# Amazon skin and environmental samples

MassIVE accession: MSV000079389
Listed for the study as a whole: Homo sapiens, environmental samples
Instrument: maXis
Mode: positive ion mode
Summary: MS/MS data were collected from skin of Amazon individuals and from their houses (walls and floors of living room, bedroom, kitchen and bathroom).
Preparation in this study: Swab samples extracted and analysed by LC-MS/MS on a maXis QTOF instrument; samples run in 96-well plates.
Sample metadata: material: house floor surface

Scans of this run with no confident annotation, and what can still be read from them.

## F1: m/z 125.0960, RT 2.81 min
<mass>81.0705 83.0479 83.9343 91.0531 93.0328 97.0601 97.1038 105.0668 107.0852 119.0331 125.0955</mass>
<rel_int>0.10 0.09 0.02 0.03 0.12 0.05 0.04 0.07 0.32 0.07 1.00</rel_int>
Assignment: Composition C8H13O+; not identified further. A better scan would help confirm this.

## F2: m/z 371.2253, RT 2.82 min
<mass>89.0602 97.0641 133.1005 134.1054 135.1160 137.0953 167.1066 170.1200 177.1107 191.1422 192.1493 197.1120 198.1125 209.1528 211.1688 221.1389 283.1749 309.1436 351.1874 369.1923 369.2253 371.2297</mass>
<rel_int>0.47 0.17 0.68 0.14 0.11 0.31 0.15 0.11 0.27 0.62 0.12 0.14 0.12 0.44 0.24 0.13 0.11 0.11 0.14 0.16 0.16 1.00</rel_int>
<ion>"C4H9O2+" "C6H9O+" "C10H13+" "" "C10H15+" "C9H13O+" "C10H15O2+" "" "" "C13H19O+" "" "" "" "C13H21O2+" "C13H23O2+" "C10H21O5+" "C12H27O7+ (C4H8O2 lost)" "" "" "" "" "C16H35O9+ (precursor)"</ion>
Assignment: Tentative composition C16H35O9+. A better scan would help confirm this.

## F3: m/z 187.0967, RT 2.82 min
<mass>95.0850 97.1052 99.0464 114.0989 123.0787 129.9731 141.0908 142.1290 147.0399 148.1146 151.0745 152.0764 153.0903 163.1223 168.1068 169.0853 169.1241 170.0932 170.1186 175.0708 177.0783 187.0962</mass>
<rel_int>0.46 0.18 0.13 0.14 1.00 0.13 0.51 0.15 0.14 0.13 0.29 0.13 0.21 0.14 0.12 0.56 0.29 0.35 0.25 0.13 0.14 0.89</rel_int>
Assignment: Composition C9H15O4+; not identified further. Much of the strong signal is not assigned to this ion.

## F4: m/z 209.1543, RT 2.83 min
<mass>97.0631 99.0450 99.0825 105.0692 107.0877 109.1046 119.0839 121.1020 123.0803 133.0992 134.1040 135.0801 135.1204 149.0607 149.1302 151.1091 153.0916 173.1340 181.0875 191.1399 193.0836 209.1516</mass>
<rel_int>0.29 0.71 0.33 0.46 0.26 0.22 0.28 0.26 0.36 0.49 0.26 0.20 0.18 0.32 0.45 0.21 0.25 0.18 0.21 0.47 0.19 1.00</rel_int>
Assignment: Neutral losses: 2 H2O to 173.1340, C4H8 to 153.0916. Small ions: 121.1020 C9H13+, 105.0692 C8H9+, 99.0450 C5H7O2+.

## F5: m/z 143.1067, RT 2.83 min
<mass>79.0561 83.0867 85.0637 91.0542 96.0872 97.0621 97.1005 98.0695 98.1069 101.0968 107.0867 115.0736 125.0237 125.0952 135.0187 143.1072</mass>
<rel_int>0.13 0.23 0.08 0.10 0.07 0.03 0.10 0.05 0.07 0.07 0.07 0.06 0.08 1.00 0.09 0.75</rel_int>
<ion>"" "" "C5H9O+ (C3H6O lost)" "C7H7+ (CH8O2 lost)" "" "" "C7H13+ (CH2O2 lost)" "" "" "C6H13O+ (C2H2O lost)" "" "" "" "C8H13O+ (H2O lost)" "" "C8H15O2+ (precursor)"</ion>
Assignment: Composition C8H15O2+; not identified further. A better scan would help confirm this.
Ranked candidates for C8H14O2 [M+H]+: CCCC1CCCC(=O)O1 16%; gamma-Octanolactone, CCCCC1CCC(=O)O1 8%; ethyl 2-hexenoate, CCCC=CC(=O)OCC 8%; other 68%

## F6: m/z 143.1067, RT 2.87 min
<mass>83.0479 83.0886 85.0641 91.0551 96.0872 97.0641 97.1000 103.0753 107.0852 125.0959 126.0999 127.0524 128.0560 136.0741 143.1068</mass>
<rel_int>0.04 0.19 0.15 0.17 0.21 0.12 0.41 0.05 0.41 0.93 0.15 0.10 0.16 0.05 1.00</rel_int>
<ion>"" "" "C5H9O+ (C3H6O lost)" "C7H7+ (CH8O2 lost)" "" "C6H9O+ (C2H6O lost)" "" "C5H11O2+ (C3H4 lost)" "C8H11+ (2 H2O lost)" "C8H13O+ (H2O lost)" "" "" "" "" "C8H15O2+ (precursor)"</ion>
Assignment: Likely formula C8H14O2 ([M+H]+, ion C8H15O2+). A better scan would help confirm this.
Ranked candidates for C8H14O2 [M+H]+: gamma-Octanolactone, CCCCC1CCC(=O)O1 9%; 3,6-Octanedione, CCC(=O)CCC(=O)CC 4%; 6-methylheptane-2,5-dione, CC(=O)CCC(=O)C(C)C 3%; 3-methylheptane-2,6-dione, CC(=O)CCC(C)C(C)=O 3%; 2,5-Octanedione, CCCC(=O)CCC(C)=O 3%; other 78%

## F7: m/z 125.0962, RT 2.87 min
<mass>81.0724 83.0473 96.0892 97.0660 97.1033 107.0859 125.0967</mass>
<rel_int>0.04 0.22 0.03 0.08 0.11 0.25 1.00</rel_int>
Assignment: Tentative composition C8H13O+. A better scan would help confirm this.

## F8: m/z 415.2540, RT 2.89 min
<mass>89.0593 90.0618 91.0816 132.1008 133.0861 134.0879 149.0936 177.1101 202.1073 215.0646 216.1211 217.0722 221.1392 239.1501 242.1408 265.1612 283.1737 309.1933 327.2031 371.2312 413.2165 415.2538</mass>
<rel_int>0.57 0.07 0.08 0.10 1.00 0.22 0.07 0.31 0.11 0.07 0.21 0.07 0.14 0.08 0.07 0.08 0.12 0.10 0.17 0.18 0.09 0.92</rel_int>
<ion>"C4H9O2+ (*CCOCCO)" "" "" "" "C6H13O3+ (*CCOCCOCCO)" "" "" "" "" "" "" "" "C10H21O5+ (*CCOCCOCCOCCOCCO)" "C10H23O6+ (*OCCOCCOCCOCCOCCO)" "" "" "C12H27O7+ (*OCCOCCOCCOCCOCCOCCO)" "" "C14H31O8+ (*OCCOCCOCCOCCOCCOCCOCCO)" "" "" "C18H39O10+ (precursor)"</ion>
Assignment: Likely Nonaethylene glycol, OCCOCCOCCOCCOCCOCCOCCOCCOCCO (C18H38O10, [M+H]+). Class: Organooxygen compounds.
Ranked candidates for C18H38O10 [M+H]+: Nonaethylene glycol, OCCOCCOCCOCCOCCOCCOCCOCCOCCO 84%; OCCOCCOCCOCC(COCCO)COCCOCCOCCO 4%; other 12%

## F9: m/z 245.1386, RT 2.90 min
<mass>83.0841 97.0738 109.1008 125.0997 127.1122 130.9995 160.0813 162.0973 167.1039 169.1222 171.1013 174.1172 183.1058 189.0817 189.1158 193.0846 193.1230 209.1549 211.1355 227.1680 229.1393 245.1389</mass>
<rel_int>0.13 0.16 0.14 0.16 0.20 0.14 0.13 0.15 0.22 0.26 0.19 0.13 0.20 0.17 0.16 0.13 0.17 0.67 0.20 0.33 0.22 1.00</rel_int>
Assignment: Tentative composition C12H21O5+. A better scan would help confirm this. Much of the strong signal is not assigned to this ion.

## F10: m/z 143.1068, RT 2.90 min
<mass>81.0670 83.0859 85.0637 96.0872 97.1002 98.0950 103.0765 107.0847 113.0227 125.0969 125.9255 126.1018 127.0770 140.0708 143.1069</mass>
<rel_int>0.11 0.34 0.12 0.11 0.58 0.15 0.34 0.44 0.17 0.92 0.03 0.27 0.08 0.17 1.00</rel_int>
<ion>"" "C6H11+ (C2H4O2 lost)" "" "" "C7H13+ (CH2O2 lost)" "" "" "C8H11+ (2 H2O lost)" "" "C8H13O+ (H2O lost)" "" "" "" "" "C8H15O2+ (precursor)"</ion>
Assignment: Likely formula C8H14O2 ([M+H]+, ion C8H15O2+). A better scan would help confirm this.
Ranked candidates for C8H14O2 [M+H]+: CCCC1CCCC(=O)O1 21%; gamma-Octanolactone, CCCCC1CCC(=O)O1 5%; 4-butyl-2-methylidene-1,3-dioxolane, C=C1OCC(CCCC)O1 4%; other 70%

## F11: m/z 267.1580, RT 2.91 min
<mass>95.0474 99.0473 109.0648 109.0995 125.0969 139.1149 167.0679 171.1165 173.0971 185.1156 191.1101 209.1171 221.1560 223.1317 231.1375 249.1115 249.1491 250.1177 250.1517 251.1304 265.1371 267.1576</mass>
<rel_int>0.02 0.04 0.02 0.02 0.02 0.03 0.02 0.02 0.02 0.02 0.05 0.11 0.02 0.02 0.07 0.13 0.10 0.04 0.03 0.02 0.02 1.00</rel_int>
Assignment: Tentative composition C15H23O4+. A better scan would help confirm this.

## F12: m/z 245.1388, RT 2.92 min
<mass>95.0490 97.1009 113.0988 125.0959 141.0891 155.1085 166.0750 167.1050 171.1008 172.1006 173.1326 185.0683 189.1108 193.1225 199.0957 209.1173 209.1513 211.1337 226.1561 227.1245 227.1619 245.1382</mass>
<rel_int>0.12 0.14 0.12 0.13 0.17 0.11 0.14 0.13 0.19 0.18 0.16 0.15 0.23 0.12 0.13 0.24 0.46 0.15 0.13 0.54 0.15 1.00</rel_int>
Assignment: Tentative composition C12H21O5+.

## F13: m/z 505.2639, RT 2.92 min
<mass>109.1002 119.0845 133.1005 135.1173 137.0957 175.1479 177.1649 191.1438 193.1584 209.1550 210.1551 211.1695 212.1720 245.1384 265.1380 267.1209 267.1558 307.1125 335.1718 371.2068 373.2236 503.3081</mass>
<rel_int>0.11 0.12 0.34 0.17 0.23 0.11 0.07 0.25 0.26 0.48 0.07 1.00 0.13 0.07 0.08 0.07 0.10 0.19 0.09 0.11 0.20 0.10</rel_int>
<ion>"C8H13+" "C9H11+" "C10H13+" "C10H15+" "C9H13O+" "C13H19+" "C13H21+" "C13H19O+" "C13H21O+" "C13H21O2+" "" "C13H23O2+" "" "C12H21O5+" "" "" "" "" "C15H27O8+" "C19H31O7+" "C19H33O7+" ""</ion>
Assignment: Likely formula C24H40O11 ([M+H]+, ion C24H41O11+).

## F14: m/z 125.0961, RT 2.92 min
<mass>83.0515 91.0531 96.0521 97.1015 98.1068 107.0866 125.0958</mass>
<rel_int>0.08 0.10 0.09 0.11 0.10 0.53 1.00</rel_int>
<ion>"" "" "" "C7H13+ (CO lost)" "" "C8H11+ (H2O lost)" "C8H13O+ (precursor)"</ion>
Assignment: Likely formula C8H12O ([M+H]+, ion C8H13O+). A better scan would help confirm this.
Ranked candidates for C8H12O [M+H]+: 2,3-Dimethyl-2-cyclohexen-1-one, CC1=C(C)C(=O)CCC1 9%; 3-Isopropyl-2-cyclopenten-1-one, CC(C)C1=CC(=O)CC1 4%; 2-methyl-6-methylidenecyclohexan-1-one, C=C1CCCC(C)C1=O 4%; 1-Acetyl-1-cyclohexene, CC(=O)C1=CCCCC1 3%; other 80%

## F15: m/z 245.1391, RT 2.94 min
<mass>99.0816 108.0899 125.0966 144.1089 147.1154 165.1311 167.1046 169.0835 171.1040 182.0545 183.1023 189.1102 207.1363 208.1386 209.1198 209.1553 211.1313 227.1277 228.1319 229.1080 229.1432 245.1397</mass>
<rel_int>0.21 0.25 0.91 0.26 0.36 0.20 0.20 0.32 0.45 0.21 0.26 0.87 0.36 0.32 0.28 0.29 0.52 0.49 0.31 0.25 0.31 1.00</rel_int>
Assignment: Tentative composition C12H21O5+. Much of the strong signal is not assigned to this ion.

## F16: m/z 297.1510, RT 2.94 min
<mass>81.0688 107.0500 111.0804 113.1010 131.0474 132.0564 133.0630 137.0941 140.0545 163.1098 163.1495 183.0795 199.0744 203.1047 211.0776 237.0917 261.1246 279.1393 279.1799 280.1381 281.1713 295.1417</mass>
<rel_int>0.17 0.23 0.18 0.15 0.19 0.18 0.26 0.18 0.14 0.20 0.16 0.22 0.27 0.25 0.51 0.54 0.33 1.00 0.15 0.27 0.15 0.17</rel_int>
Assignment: Tentative composition C19H21O3+. A better scan would help confirm this.

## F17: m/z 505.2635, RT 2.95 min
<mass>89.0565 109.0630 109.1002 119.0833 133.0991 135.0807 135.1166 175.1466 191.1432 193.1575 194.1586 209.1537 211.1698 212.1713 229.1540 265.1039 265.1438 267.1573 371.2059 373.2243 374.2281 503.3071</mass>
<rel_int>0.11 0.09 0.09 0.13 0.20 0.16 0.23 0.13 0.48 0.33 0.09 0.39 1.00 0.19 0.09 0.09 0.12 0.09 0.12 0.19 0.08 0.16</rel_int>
<ion>"" "" "C8H13+" "" "" "C9H11O+" "C10H15+" "" "C13H19O+" "C13H21O+" "" "C13H21O2+" "C13H23O2+" "" "" "" "C15H21O4+" "C15H23O4+" "C19H31O7+" "C19H33O7+" "" ""</ion>
Assignment: Likely formula C24H40O11 ([M+H]+, ion C24H41O11+).

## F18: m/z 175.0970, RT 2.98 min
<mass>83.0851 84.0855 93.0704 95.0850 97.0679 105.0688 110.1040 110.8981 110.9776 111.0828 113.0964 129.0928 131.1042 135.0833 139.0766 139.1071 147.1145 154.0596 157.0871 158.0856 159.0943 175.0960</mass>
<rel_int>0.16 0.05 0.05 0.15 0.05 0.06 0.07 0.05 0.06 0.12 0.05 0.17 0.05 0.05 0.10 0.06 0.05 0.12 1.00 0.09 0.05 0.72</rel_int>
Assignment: Composition C8H15O4+; not identified further. A better scan would help confirm this.

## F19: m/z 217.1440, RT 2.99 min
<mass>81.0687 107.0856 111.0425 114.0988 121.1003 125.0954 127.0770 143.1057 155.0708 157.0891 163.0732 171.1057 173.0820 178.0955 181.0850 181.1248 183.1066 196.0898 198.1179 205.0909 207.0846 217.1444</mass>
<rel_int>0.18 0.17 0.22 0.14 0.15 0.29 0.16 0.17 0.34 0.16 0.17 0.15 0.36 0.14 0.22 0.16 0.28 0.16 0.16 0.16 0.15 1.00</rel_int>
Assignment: Tentative composition C11H21O4+.

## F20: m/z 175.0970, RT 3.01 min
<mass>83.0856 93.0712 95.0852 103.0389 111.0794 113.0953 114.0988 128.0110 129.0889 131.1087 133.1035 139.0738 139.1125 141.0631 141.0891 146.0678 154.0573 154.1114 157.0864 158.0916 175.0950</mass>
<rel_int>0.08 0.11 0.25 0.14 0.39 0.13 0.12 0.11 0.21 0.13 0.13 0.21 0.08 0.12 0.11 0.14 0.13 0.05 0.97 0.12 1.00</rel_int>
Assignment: Composition C8H15O4+; not identified further.

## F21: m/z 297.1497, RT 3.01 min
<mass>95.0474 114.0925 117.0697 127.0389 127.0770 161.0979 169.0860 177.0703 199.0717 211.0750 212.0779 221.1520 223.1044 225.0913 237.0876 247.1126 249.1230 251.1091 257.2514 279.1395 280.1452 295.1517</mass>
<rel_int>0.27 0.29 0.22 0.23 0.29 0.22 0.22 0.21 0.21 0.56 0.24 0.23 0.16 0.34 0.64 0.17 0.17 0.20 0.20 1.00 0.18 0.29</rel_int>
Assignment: Tentative composition C19H21O3+.

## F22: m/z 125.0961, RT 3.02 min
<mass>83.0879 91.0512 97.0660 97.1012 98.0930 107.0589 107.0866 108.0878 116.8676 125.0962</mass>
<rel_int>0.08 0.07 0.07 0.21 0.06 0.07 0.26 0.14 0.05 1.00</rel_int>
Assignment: Composition C8H13O+; not identified further. A better scan would help confirm this.
